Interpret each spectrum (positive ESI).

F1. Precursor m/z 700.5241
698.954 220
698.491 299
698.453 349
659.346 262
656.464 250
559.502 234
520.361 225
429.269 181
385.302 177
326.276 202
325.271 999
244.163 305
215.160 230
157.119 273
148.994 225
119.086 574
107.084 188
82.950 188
Ion formula probably C39H75NO7P+. This scan alone may not settle the call. RT = 636 s

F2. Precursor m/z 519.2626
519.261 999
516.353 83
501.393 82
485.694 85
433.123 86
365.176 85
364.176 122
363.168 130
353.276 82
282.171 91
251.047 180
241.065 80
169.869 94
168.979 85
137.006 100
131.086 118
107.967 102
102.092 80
Small ions: 131.086 C10H11+, 102.092 C5H12NO+. RT = 501 s

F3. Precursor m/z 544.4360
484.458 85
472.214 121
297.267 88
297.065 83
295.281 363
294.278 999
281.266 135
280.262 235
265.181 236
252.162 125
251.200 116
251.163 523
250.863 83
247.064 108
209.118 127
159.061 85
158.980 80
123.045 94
Small ions: 123.045 C7H7O2+. RT = 643 s

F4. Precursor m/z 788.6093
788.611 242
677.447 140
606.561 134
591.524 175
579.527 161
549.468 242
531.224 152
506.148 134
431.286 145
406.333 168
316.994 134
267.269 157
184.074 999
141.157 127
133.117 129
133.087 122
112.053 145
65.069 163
Ion formula probably C44H87NO8P+. This scan alone may not settle the call. RT = 544 s

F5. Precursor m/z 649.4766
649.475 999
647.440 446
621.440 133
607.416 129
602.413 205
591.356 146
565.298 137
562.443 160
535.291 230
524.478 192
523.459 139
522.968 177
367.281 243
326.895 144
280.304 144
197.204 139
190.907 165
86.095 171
Mass differences fit C2H4 to 621.440. Small ions: 86.095 C5H12N+. Often a marker: 86.095 (leucine or isoleucine immonium); isomers are possible. RT = 640 s

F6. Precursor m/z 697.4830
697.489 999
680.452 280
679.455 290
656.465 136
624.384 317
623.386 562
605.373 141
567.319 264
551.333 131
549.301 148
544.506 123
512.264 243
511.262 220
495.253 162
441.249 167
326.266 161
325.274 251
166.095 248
Mass differences fit NH3 to 680.452. RT = 657 s

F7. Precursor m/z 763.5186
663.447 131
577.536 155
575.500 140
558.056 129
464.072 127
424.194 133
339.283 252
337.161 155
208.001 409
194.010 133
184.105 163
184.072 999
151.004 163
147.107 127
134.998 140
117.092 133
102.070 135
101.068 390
Small ions: 117.092 C6H13O2+. RT = 577 s

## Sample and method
Organism listed for the study: Homo sapiens
Instrument: maXis
Preparation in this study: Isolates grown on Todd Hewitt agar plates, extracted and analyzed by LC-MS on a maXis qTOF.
Medium: Todd Hewitt agar
Material: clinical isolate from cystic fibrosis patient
Title: CF Strains Todd Hewitt Agar
Accession: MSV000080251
